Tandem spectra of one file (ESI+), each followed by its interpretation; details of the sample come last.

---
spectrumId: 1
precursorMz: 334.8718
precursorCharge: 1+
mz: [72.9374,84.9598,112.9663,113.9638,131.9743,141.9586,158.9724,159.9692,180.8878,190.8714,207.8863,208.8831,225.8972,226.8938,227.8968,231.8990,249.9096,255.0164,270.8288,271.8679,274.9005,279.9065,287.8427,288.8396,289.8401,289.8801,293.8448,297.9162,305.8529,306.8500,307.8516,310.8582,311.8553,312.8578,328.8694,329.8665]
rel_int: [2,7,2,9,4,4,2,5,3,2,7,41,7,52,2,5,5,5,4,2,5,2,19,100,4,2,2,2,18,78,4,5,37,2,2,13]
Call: Likely inorganic or metal-containing ion. RT 0.3 min.

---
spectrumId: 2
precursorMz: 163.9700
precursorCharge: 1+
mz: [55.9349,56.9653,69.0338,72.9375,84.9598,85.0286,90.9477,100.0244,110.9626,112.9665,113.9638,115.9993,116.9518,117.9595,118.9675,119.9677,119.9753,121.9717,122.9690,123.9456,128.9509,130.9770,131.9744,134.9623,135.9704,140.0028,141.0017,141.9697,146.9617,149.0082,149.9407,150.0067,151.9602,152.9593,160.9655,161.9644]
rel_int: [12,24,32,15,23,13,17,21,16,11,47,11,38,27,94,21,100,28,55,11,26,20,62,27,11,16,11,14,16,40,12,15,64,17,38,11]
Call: Likely inorganic or metal-containing ion. RT 0.4 min.

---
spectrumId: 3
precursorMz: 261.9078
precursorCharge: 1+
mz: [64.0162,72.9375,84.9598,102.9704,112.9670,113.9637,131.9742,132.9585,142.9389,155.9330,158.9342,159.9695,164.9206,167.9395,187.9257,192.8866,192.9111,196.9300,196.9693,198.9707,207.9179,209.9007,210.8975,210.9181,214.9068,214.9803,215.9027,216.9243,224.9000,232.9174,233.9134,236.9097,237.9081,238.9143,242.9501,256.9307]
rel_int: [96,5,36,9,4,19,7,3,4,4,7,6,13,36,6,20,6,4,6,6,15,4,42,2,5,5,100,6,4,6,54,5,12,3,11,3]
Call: Likely inorganic or metal-containing ion. RT 0.3 min.

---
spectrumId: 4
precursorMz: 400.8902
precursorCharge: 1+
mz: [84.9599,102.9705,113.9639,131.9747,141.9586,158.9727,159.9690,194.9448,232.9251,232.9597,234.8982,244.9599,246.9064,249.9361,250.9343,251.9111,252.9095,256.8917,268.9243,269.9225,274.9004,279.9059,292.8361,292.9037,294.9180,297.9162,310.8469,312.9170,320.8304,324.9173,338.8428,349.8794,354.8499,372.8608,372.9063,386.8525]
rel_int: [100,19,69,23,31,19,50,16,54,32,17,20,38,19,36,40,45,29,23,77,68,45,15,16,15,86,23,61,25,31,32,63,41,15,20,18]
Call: Likely inorganic or metal-containing ion. RT 0.3 min.

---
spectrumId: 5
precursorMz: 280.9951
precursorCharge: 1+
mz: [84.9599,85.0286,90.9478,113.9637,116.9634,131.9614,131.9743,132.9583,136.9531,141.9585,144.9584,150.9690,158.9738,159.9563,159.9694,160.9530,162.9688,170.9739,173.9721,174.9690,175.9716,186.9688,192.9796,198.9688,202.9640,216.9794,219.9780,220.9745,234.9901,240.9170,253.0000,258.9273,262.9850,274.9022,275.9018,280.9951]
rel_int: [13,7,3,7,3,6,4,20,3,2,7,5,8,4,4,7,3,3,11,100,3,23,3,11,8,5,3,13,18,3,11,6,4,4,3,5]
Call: Likely inorganic or metal-containing ion. RT 0.3 min.

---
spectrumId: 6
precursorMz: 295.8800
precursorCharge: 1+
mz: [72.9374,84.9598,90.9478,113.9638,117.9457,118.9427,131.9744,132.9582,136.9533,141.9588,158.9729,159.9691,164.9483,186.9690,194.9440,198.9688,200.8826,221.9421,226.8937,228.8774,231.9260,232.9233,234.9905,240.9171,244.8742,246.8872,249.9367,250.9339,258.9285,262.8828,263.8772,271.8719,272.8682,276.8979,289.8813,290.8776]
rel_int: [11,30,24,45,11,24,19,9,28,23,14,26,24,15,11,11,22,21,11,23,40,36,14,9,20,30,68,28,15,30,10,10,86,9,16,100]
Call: Likely inorganic or metal-containing ion. RT 0.3 min.

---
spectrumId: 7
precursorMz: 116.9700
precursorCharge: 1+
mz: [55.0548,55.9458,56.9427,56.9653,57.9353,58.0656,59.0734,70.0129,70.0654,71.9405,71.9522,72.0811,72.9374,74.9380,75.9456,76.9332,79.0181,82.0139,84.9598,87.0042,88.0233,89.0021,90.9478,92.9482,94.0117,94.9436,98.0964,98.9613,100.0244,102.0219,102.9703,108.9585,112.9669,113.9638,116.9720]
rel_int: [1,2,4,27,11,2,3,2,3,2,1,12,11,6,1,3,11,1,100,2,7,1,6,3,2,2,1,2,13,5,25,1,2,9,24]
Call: Likely inorganic or metal-containing ion. RT 0.3 min.

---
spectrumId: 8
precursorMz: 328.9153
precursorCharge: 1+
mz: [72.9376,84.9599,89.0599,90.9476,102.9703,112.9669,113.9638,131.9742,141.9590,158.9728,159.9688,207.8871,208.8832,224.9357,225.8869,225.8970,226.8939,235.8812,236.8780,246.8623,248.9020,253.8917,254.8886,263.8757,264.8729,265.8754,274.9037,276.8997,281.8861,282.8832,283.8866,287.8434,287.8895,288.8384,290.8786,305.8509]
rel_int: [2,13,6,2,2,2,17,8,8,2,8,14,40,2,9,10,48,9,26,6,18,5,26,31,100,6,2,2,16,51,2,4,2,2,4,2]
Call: Likely inorganic or metal-containing ion. RT 0.3 min.

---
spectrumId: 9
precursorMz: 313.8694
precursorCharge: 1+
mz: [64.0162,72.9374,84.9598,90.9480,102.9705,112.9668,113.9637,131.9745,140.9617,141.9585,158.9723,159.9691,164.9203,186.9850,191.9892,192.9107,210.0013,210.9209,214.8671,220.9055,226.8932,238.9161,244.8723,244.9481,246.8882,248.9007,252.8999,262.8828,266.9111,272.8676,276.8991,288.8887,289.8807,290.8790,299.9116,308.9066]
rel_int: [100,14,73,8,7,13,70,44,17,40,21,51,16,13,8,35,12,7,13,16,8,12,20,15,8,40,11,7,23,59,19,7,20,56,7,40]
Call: Likely inorganic or metal-containing ion. RT 0.3 min.

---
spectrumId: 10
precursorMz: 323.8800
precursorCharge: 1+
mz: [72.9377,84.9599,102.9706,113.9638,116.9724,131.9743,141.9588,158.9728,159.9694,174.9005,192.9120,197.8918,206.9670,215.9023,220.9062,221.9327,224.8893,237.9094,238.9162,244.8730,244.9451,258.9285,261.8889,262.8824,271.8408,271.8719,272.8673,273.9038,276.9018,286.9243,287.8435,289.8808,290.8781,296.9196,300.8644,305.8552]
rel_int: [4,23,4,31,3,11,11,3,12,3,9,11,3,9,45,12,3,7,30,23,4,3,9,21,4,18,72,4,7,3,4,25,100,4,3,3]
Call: Likely inorganic or metal-containing ion. RT 0.4 min.

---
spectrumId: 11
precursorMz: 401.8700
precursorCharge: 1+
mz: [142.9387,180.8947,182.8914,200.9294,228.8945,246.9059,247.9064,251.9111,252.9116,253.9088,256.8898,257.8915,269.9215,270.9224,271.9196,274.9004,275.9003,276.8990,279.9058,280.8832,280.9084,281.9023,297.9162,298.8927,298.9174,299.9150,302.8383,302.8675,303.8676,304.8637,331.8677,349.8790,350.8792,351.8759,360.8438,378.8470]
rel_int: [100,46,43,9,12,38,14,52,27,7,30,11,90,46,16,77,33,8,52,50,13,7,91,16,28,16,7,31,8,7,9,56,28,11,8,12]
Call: Likely inorganic or metal-containing ion. RT 0.2 min.

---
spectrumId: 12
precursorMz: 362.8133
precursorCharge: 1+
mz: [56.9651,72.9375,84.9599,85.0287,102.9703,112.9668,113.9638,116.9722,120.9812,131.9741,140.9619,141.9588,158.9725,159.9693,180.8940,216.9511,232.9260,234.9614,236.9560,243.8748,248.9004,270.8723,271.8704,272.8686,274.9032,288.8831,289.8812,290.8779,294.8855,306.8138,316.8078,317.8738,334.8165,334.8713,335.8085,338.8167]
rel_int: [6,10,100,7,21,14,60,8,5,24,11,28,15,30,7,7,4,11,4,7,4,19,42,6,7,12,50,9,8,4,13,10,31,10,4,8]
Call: Likely inorganic or metal-containing ion. RT 0.3 min.

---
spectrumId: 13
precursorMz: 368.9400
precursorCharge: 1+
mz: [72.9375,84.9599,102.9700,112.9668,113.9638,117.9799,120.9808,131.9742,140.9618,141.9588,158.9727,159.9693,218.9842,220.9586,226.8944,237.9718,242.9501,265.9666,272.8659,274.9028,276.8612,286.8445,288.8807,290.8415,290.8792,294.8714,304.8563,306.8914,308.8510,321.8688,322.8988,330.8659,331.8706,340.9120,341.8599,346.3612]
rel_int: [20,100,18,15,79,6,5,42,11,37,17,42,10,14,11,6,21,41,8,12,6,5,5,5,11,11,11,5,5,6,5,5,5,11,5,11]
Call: Likely inorganic or metal-containing ion. RT 0.3 min.

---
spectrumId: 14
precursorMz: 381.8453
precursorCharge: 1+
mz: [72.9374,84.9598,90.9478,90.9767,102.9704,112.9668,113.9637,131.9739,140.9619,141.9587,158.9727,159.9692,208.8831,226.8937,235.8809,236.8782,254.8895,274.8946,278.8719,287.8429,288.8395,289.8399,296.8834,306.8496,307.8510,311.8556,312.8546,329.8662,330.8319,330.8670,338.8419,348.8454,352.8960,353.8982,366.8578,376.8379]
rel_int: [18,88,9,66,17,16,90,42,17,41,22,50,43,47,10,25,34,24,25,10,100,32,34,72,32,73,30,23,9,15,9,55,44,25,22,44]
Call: Likely inorganic or metal-containing ion. RT 0.3 min.

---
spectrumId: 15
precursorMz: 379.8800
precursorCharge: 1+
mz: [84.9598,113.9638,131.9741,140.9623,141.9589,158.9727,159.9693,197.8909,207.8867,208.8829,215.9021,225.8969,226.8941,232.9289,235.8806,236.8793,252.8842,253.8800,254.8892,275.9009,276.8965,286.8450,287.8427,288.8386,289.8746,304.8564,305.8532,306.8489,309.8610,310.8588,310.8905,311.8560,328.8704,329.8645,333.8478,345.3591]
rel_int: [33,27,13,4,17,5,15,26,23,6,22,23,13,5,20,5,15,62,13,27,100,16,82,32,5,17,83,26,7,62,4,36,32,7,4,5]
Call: Likely inorganic or metal-containing ion. RT 0.4 min.

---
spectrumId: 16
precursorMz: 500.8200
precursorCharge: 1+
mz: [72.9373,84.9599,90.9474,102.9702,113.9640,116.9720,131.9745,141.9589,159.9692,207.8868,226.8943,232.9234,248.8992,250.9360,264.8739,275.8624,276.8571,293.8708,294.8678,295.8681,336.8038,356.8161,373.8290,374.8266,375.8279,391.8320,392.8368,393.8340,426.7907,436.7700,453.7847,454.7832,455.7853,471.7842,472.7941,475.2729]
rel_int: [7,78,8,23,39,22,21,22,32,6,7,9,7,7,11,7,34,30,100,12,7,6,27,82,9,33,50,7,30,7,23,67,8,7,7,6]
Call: Likely inorganic or metal-containing ion. RT 0.3 min.

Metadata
Source given for the study: environmental samples
Mass spectrometer: Q Exactive
Preparation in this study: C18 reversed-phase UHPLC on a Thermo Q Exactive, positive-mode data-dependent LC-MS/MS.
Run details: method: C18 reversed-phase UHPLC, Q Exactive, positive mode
Title: EMP 500 Metabolomics
Keywords: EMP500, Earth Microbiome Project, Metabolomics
